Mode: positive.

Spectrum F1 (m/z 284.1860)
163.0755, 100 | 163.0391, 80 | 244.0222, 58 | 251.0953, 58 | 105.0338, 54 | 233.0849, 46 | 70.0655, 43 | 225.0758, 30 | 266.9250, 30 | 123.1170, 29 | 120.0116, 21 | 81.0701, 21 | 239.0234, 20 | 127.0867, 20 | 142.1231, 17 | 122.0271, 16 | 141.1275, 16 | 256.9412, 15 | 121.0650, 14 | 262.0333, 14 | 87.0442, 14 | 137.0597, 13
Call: Best ion formula, uncertain: C15H26NO4+. Much of the strong signal is not assigned to this ion. Retention 1.4 min.

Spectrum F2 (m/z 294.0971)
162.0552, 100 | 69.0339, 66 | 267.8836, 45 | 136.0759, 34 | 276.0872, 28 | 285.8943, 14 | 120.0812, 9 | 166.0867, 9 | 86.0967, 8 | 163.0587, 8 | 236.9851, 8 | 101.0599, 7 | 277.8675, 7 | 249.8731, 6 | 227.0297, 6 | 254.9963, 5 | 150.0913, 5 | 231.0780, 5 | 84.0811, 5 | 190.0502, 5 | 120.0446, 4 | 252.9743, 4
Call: Likely formula C14H15NO6 ([M+H]+, ion C14H16NO6+). (p = 0.70). Retention 1.5 min.
Peak assignments: 69.0339 C4H5O+ | 84.0811 C5H10N+ | 101.0599 C5H9O2+ | 120.0446 C7H6NO+ | 120.0812 C8H10N+ | 136.0759 C8H10NO+ | 150.0913 C9H12NO+ | 162.0552 C9H8NO2+ | 166.0867 C9H12NO2+ | 190.0502 C10H8NO3+ | 276.0872 C14H14NO5+

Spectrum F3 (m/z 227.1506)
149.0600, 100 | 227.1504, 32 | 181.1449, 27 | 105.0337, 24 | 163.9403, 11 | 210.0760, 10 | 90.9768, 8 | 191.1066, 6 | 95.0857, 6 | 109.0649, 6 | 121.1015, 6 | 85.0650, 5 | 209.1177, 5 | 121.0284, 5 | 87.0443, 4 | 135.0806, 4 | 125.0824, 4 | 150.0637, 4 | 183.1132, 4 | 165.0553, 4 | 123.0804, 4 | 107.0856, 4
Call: Best ion formula, uncertain: C10H19N4O2+. This spectrum alone may not be enough to confirm it. Much of the strong signal is not assigned to this ion. Retention 1.5 min.

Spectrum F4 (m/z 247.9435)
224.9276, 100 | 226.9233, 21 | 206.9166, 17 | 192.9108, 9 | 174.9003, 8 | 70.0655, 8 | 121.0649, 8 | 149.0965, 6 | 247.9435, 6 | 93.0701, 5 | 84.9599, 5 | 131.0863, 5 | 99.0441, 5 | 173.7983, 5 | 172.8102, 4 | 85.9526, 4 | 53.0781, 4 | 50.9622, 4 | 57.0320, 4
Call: Likely inorganic or metal-containing ion. (p = 0.80). Retention 1.6 min.

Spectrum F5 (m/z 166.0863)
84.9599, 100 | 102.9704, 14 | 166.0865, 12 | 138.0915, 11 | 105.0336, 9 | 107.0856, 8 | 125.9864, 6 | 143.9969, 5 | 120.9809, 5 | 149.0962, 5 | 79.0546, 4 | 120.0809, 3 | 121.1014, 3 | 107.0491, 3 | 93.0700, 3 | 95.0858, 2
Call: Composition C9H12NO2+; not identified further. Much of the strong signal is not assigned to this ion. Retention 1.9 min.

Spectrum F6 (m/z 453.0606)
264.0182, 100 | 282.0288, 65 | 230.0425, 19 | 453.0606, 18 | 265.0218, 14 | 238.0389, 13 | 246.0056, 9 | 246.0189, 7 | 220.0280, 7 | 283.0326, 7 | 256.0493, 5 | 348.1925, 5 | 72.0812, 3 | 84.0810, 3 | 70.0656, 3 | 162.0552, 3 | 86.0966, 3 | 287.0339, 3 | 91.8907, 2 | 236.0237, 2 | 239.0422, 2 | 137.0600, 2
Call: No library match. Tentative formulas, best first: C18H17N2O10S+ 0.71. The first would be C18H16N2O10S as [M+H]+. Under C18H17N2O10S+: peaks explained: 282.0288 C8H12NO8S+, 264.0182 C8H10NO7S+, 220.0280 C7H10NO5S+. Retention 1.9 min.

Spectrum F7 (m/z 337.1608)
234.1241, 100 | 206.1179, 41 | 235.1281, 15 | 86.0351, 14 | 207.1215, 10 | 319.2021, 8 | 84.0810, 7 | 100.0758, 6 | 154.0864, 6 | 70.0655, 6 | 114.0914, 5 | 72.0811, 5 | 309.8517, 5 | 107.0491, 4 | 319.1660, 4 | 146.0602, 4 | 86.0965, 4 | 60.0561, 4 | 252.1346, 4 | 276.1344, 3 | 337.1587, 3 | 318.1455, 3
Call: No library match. Formula: undetermined. Fragments with one fitting formula: 154.0864 C8H12NO2+, 100.0758 C5H10NO+, 84.0810 C5H10N+, 70.0655 C4H8N+. Retention 2.0 min.

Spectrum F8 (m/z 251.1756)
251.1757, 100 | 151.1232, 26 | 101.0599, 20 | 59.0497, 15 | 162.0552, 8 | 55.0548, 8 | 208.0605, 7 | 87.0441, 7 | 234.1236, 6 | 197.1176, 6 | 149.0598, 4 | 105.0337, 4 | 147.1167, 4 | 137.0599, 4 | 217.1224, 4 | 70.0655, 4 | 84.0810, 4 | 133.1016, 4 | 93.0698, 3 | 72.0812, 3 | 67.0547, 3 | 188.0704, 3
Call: Best ion formula, uncertain: C14H23N2O2+. (p = 0.55). Retention 2.0 min.
Peak assignments: 55.0548 C4H7+ | 59.0497 C3H7O+ | 67.0547 C5H7+ | 70.0655 C4H8N+ | 72.0812 C4H10N+ | 84.0810 C5H10N+ | 87.0441 C4H7O2+ | 93.0698 C7H9+ | 101.0599 C5H9O2+ | 105.0337 C7H5O+ | 133.1016 C10H13+ | 137.0599 C8H9O2+ | 147.1167 C11H15+ | 149.0598 C9H9O2+ | 151.1232 C9H15N2+ | 251.1757 precursor

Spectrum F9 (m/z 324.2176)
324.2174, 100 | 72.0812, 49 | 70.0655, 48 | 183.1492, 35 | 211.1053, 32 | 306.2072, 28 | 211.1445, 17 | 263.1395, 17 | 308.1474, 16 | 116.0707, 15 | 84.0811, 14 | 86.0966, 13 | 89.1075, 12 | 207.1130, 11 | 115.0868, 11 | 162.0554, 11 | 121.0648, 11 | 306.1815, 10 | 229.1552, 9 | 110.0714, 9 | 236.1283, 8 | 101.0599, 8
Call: Best ion formula, uncertain: C18H30NO4+. (p = 0.69). Retention 2.0 min.
Peak assignments: 70.0655 C4H8N+ | 72.0812 C4H10N+ | 84.0811 C5H10N+ | 86.0966 C5H12N+ | 101.0599 C5H9O2+ | 116.0707 C5H10NO2+ | 121.0648 C8H9O+ | 162.0554 C9H8NO2+ | 236.1283 C13H18NO3+ | 306.2072 C18H28NO3+ | 324.2174 precursor

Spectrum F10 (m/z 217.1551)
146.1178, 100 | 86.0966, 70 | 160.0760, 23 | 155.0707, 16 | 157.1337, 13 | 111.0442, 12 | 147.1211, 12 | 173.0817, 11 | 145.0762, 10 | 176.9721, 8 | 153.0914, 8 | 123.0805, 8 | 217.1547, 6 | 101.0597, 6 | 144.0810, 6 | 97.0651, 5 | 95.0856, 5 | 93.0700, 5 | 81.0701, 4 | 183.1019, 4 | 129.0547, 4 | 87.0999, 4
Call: Likely formula C10H20N2O3 ([M+H]+, ion C10H21N2O3+). Class: Carboxylic acids and derivatives. (p = 0.77). Retention 2.0 min.
Peak assignments: 81.0701 C6H9+ | 86.0966 C5H12N+ | 93.0700 C7H9+ | 95.0856 C7H11+ | 97.0651 C6H9O+ | 101.0597 C5H9O2+ | 111.0442 C6H7O2+ | 123.0805 C8H11O+ | 129.0547 C6H9O3+ | 146.1178 C7H16NO2+ | 153.0914 C9H13O2+ | 157.1337 C8H17N2O+ | 217.1547 precursor

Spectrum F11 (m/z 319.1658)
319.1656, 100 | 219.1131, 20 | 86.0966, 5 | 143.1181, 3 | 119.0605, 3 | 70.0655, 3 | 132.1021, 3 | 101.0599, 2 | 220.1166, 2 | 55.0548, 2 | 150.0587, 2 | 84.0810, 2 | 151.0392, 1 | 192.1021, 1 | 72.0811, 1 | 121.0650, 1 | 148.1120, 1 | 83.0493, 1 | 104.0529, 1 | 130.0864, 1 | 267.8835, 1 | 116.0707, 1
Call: Best ion formula, uncertain: C17H23N2O4+. (p = 0.50). Retention 2.1 min.
Chance of each structure for C17H23N2O4 [M]+: 15% O=C(O)CCCCn1c[n+](CCCCC(=O)O)c2ccccc21 (in silico) | 85% other
Peak assignments: 55.0548 C4H7+ | 70.0655 C4H8N+ | 72.0811 C4H10N+ | 83.0493 C5H7O+ | 84.0810 C5H10N+ | 86.0966 C5H12N+ | 101.0599 C5H9O2+ | 119.0605 C7H7N2+ | 121.0650 C8H9O+ | 132.1021 C6H14NO2+ | 143.1181 C7H15N2O+ | 148.1120 C10H14N+ | 151.0392 C8H7O3+ | 192.1021 C11H14NO2+ | 219.1131 C12H15N2O2+ | 319.1656 precursor

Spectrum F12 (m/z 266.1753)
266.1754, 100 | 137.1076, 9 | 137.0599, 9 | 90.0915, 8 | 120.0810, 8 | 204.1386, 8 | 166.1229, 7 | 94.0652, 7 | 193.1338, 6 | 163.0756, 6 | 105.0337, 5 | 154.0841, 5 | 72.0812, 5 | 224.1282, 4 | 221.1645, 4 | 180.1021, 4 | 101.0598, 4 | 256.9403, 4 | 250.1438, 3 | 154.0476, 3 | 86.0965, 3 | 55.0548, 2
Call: Likely formula C15H23NO3 ([M+H]+, ion C15H24NO3+). (p = 0.86). Retention 2.2 min.
Peak assignments: 55.0548 C4H7+ | 72.0812 C4H10N+ | 86.0965 C5H12N+ | 90.0915 C4H12NO+ | 94.0652 C6H8N+ | 101.0598 C5H9O2+ | 105.0337 C7H5O+ | 120.0810 C8H10N+ | 137.0599 C8H9O2+ | 163.0756 C10H11O2+ | 166.1229 C10H16NO+ | 180.1021 C10H14NO2+ | 204.1386 C13H18NO+ | 224.1282 C12H18NO3+ | 250.1438 C14H20NO3+ | 266.1754 precursor

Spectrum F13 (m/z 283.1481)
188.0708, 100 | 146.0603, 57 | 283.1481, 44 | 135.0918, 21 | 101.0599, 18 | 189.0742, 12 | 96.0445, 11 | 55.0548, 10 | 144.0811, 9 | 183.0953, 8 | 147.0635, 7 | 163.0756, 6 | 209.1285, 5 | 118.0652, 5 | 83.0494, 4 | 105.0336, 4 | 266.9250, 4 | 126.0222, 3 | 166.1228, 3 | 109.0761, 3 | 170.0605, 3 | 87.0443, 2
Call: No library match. Formula: undetermined. Fragments with one fitting formula: 135.0918 C8H11N2+, 101.0599 C5H9O2+, 96.0445 C5H6NO+, 55.0548 C4H7+. Retention 2.2 min.

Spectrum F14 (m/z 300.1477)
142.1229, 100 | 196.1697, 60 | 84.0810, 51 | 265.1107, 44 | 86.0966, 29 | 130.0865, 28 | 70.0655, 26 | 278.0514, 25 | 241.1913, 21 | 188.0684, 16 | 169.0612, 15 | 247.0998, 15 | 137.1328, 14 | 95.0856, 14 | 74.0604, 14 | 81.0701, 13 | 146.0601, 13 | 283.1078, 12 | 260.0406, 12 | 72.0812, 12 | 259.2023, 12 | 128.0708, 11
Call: Best ion formula, uncertain: C11H26NO6S+. A better scan would help confirm this. (p = 0.72). Retention 2.3 min.
Peak assignments: 81.0701 C6H9+ | 95.0856 C7H11+ | 137.1328 C10H17+ | 247.0998 C11H19O4S+ | 265.1107 C11H21O5S+

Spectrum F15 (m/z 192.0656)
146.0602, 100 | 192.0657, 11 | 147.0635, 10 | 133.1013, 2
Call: Tentatively 5-hydroxyindole-3-acetic acid, O=C(O)Cc1c[nH]c2ccc(O)cc12 (C10H9NO3, [M+H]+). Class: Indoles and derivatives. (p = 0.56). Retention 2.3 min.
Chance of each structure for C10H9NO3 [M+H]+: 56% 5-hydroxyindole-3-acetic acid, O=C(O)Cc1c[nH]c2ccc(O)cc12 | 7% (2-oxo-2,3-dihydro-1H-indol-3-yl)acetic acid, O=C(O)CC1C(O)=Nc2ccccc21 | 37% other
Peak assignments: 146.0602 C9H8NO+ | 192.0657 precursor

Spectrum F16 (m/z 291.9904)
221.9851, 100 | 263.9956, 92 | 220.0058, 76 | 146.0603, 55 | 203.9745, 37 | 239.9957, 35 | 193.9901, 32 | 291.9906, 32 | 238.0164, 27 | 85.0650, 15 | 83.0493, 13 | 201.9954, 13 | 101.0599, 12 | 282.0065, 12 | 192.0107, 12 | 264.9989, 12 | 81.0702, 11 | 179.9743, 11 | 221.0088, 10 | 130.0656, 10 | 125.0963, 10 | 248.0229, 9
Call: Likely iron adduct ion: FeC11H10NO5+. (p = 0.69). Retention 2.3 min.

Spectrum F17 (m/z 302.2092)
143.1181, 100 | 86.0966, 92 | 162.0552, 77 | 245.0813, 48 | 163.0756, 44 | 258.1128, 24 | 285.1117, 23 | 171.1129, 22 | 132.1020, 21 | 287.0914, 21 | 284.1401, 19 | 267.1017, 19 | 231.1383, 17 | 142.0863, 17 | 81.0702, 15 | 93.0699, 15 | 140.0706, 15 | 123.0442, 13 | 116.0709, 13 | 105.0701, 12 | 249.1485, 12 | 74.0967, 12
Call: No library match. Formula: undetermined. Fragments with one fitting formula: 171.1129 C8H15N2O2+, 143.1181 C7H15N2O+, 142.0863 C7H12NO2+, 140.0706 C7H10NO2+, 132.1020 C6H14NO2+, 123.0442 C7H7O2+, 116.0709 C5H10NO2+, 105.0701 C8H9+, 93.0699 C7H9+, 86.0966 C5H12N+, 81.0702 C6H9+, 74.0967 C4H12N+. Often a marker: 86.0966 (leucine or isoleucine immonium); isomers are possible. Retention 2.4 min.

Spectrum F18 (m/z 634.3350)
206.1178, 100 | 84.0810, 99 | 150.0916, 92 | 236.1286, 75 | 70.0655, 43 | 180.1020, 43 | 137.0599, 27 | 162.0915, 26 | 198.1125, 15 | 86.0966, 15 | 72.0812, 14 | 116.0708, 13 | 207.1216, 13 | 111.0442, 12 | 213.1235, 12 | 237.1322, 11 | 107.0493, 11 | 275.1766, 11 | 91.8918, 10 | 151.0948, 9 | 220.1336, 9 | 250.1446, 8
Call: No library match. Formula: undetermined. Fragments with one fitting formula: 150.0916 C9H12NO+, 137.0599 C8H9O2+, 116.0708 C5H10NO2+, 111.0442 C6H7O2+, 107.0493 C7H7O+, 86.0966 C5H12N+, 84.0810 C5H10N+, 72.0812 C4H10N+, 70.0655 C4H8N+. Often a marker: 84.0810 (lysine or pipecolate immonium), 70.0655 (proline immonium); isomers are possible. Retention 2.5 min.

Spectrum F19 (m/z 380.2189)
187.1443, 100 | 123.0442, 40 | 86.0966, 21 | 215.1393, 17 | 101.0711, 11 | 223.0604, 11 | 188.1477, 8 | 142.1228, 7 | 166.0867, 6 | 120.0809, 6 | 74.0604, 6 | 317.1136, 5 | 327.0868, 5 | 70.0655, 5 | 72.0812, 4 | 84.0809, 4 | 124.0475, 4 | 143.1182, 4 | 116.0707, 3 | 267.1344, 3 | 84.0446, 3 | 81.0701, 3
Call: [M+H]+ of C19H29N3O5; a weak lead is Thr-Ile-Phe, CCC(C)C(NC(=O)C(N)C(C)O)C(=O)NC(Cc1ccccc1)C(=O)O or something close to it. Class: Polypeptides. (p = 0.52). Retention 2.6 min.
Chance of each structure for C19H29N3O5 [M+H]+: 44% Thr-Ile-Phe, CCC(C)C(NC(=O)C(N)C(C)O)C(=O)NC(Cc1ccccc1)C(=O)O | 7% Thr-Leu-Phe, CC(C)CC(NC(=O)C(N)C(C)O)C(=O)NC(Cc1ccccc1)C(=O)O | 49% other
Peak assignments: 70.0655 C4H8N+ | 72.0812 C4H10N+ | 74.0604 C3H8NO+ | 84.0809 C5H10N+ | 86.0966 C5H12N+ | 101.0711 C4H9N2O+ | 120.0809 C8H10N+ | 123.0442 C7H7O2+ | 142.1228 C8H16NO+ | 166.0867 C9H12NO2+ | 187.1443 C9H19N2O2+ | 215.1393 C10H19N2O3+ | 223.0604 C11H11O5+

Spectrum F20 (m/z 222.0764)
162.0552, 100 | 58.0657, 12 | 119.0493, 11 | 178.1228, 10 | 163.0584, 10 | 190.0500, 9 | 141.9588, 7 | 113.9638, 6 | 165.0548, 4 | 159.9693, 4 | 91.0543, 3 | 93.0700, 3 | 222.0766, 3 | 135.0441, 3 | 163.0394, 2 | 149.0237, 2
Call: Likely formula C11H11NO4 ([M+H]+, ion C11H12NO4+). (p = 0.83). Retention 2.6 min.
Peak assignments: 58.0657 C3H8N+ | 119.0493 C8H7O+ | 162.0552 C9H8NO2+ | 165.0548 C9H9O3+ | 190.0500 C10H8NO3+ | 222.0766 precursor

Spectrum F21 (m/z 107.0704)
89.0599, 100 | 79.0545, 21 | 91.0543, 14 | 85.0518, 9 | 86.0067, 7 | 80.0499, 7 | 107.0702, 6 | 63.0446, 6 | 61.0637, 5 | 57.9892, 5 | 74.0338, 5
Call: Likely formula C4H10O3 ([M+H]+, ion C4H11O3+). Class: Organooxygen compounds. A better scan would help confirm this. (p = 0.93). Retention 2.6 min.
Chance of each structure for C4H10O3 [M+H]+: 35% Diethylene glycol, OCCOCCO | 65% other
Peak assignments: 63.0446 C2H7O2+ | 89.0599 C4H9O2+ | 107.0702 precursor

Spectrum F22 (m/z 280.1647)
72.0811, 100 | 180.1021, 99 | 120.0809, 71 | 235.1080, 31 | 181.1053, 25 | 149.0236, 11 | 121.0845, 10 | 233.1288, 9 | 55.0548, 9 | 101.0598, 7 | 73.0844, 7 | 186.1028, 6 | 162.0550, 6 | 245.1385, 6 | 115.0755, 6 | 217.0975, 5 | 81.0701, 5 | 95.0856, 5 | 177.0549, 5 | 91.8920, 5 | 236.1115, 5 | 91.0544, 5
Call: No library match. Formula: undetermined. Losses from the precursor: C2H7N to 235.1080. Fragments with one fitting formula: 120.0809 C8H10N+, 115.0755 C6H11O2+, 101.0598 C5H9O2+, 95.0856 C7H11+, 81.0701 C6H9+, 72.0811 C4H10N+, 55.0548 C4H7+. Often a marker: 120.0809 (phenylalanine immonium); isomers are possible. Retention 2.6 min.

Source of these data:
Organism: Mus musculus
Instrument: Q Exactive
Preparation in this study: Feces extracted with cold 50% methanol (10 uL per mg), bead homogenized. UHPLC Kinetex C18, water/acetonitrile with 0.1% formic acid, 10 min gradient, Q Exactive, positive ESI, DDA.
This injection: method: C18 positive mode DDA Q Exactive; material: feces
Dataset: Maternal Infant Mouse Antibiotics
Accession: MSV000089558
